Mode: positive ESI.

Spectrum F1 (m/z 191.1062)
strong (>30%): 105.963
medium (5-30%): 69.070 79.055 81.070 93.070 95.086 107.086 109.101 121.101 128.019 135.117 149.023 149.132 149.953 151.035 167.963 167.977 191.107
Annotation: Composition C12H15O2+; not identified further. May be an in-source fragment. Some main peaks are unassigned, so the spectrum may be mixed. RT = 5.7 min

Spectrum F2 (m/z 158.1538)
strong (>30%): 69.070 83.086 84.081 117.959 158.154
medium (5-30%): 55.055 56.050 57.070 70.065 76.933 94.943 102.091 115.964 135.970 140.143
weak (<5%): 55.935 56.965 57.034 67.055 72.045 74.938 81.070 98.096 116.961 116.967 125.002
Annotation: Ion C9H20NO+, likely [M+H]+ of C9H19NO; structure open. Confidence 0.77. RT = 5.7 min.
Peak assignments: 158.154: C9H20NO+ (precursor); 140.143: C9H18N+; 102.091: C5H12NO+; 98.096: C6H12N+; 84.081: C5H10N+; 83.086: C6H11+; 81.070: C6H9+; 72.045: C3H6NO+; 70.065: C4H8N+; 69.070: C5H9+; 67.055: C5H7+; 57.070: C4H9+; 57.034: C3H5O+; 56.050: C3H6N+; 55.055: C4H7+

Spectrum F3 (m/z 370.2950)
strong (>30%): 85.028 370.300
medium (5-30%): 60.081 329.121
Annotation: Ion C21H40NO4+, likely [M]+ of C21H40NO4; structure open. Class: Fatty Acyls. Confidence 0.87. RT = 5.6 min.
Peak assignments: 85.028: C4H5O2+; 60.081: C3H10N+

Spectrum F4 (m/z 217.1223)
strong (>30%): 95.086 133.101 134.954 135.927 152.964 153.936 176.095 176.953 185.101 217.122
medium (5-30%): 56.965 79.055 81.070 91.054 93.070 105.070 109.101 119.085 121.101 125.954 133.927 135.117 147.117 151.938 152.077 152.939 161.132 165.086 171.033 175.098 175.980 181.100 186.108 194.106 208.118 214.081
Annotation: Ion formula probably C14H17O2+. Another ion of the same compound would help confirm this. Some main peaks are unassigned, so the spectrum may be mixed. RT = 5.7 min

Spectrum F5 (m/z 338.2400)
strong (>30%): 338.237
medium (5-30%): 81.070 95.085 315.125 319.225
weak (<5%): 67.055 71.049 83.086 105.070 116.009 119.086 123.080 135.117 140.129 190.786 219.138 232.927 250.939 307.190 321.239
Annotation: Fragments with one fitting formula: 135.117 C10H15+, 119.086 C9H11+, 105.070 C8H9+, 95.085 C7H11+, 83.086 C6H11+, 81.070 C6H9+, 71.049 C4H7O+, 67.055 C5H7+. Formula: undetermined. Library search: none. RT = 5.7 min

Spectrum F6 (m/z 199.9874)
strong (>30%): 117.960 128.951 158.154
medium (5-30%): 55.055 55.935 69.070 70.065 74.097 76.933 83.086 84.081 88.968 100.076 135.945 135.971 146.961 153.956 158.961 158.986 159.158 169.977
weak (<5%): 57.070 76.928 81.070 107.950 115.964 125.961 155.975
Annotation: Likely inorganic or metal-containing ion. Confidence 0.80. RT = 5.7 min

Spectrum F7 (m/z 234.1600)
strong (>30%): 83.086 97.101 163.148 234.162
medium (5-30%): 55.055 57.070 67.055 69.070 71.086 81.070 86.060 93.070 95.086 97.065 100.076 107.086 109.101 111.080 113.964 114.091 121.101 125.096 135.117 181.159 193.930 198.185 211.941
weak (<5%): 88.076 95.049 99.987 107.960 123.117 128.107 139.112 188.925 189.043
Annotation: Fragments with one fitting formula: 163.148 C12H19+, 139.112 C9H15O+, 135.117 C10H15+, 128.107 C7H14NO+, 125.096 C8H13O+, 123.117 C9H15+, 121.101 C9H13+, 114.091 C6H12NO+, 111.080 C7H11O+, 109.101 C8H13+, 107.086 C8H11+, 100.076 C5H10NO+, 97.101 C7H13+, 97.065 C6H9O+, 95.086 C7H11+, 95.049 C6H7O+, 93.070 C7H9+, 88.076 C4H10NO+, 86.060 C4H8NO+, 83.086 C6H11+, 81.070 C6H9+, 71.086 C5H11+, 69.070 C5H9+, 67.055 C5H7+, 57.070 C4H9+, 55.055 C4H7+. Candidate ion formulas, none certain: C13H20N3O+ (score 0.42, explains 86%). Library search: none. RT = 5.7 min

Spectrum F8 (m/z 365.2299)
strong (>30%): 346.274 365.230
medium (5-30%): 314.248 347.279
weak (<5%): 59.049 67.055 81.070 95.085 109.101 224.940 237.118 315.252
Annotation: Ion formula probably C19H34NaO5+. Another ion of the same compound would help confirm this. RT = 5.7 min

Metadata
Species: Mus musculus
MS platform: Q Exactive
Treatment: sleep deprivation
Extract: methanol-water (4:1)
Material: serum
Method: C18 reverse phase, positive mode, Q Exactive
Strain: C57BL/6N
Project: ONR Primary - plasma
MassIVE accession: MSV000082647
